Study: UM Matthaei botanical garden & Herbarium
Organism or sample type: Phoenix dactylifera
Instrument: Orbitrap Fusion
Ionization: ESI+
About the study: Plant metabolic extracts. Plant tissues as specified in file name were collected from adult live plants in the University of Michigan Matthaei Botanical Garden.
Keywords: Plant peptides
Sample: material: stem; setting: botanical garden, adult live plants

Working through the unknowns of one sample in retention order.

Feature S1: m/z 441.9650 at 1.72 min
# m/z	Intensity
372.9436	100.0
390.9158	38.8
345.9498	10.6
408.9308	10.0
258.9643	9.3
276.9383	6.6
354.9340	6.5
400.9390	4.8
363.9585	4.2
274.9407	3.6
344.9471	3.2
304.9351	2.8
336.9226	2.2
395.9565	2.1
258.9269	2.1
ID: Reads as inorganic or metal-containing ion. (p = 0.80)

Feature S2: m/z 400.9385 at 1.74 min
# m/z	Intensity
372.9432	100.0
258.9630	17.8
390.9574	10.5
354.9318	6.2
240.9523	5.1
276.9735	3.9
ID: Reads as inorganic or metal-containing ion. (p = 0.80)

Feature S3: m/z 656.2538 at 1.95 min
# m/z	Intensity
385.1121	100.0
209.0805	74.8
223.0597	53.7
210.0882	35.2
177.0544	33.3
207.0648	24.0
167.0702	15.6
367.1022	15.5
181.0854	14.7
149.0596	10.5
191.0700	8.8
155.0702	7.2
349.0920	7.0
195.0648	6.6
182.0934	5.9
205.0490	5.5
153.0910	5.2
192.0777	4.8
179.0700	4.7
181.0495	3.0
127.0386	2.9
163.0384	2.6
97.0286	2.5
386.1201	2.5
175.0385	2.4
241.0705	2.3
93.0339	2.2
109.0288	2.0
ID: Main product ions: 385.1121 C17H21O10+, 223.0597 C11H11O5+, 209.0805 C11H13O4+, 177.0544 C10H9O3+. Likely formula C30H38O15 ([M+NH4]+, ion C30H42NO15+). (p = 0.81)

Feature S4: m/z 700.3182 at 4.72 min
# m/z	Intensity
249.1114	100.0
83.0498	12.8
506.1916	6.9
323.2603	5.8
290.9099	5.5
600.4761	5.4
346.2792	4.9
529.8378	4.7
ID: Likely formula C33H46O15 ([M+NH4]+, ion C33H50NO15+). A better scan would help confirm this. (p = 0.75)

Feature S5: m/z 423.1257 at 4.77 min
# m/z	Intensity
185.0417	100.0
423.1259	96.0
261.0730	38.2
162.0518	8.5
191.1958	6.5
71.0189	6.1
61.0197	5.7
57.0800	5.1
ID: Neutral losses: C6H10O5 to 261.0730. Assigned ions: 261.0730 C12H14NaO5+, 185.0417 C6H10NaO5+. Best ion formula, uncertain: C18H24NaO10+. (p = 0.81).
Chance of each structure for C18H24O10 [M+Na]+: COc1cc(C=C(C)C(=O)O)cc(OC)c1OC1OC(CO)C(O)C(O)C1O (0.11); CCOC(=O)c1cccc(OC2OC(CO)C(O)C(O)C2O)c1C(=O)OCC (0.06); something else (0.83)

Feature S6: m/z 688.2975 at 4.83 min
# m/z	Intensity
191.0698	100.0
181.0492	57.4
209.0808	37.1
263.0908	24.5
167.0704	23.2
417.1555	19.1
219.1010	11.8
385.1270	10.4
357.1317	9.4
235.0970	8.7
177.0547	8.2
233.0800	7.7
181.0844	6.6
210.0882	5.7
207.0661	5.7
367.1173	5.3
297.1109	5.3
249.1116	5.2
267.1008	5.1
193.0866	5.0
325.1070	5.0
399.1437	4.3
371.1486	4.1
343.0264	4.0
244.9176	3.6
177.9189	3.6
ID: Fragments: 417.1555 C22H25O8+, 263.0908 C14H15O5+, 209.0808 C11H13O4+, 191.0698 C11H11O3+, 181.0492 C9H9O4+, 167.0704 C9H11O3+. Likely formula C35H42O13 ([M+NH4]+, ion C35H46NO13+). Class: Furanoid lignans. (p = 0.89)

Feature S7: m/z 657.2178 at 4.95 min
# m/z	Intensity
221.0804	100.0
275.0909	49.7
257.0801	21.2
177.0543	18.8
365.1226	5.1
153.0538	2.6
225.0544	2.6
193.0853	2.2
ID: Assigned ions: 275.0909 C15H15O5+, 257.0801 C15H13O4+, 221.0804 C12H13O4+, 177.0543 C10H9O3+. Likely formula C33H36O14 ([M+H]+, ion C33H37O14+). (p = 0.80)

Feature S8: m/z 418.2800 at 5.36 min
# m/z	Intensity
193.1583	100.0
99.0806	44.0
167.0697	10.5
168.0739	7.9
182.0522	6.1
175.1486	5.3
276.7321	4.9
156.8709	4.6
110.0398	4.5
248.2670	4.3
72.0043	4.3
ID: The ion is C21H40NO7+. A better scan would help confirm this. (p = 0.97)
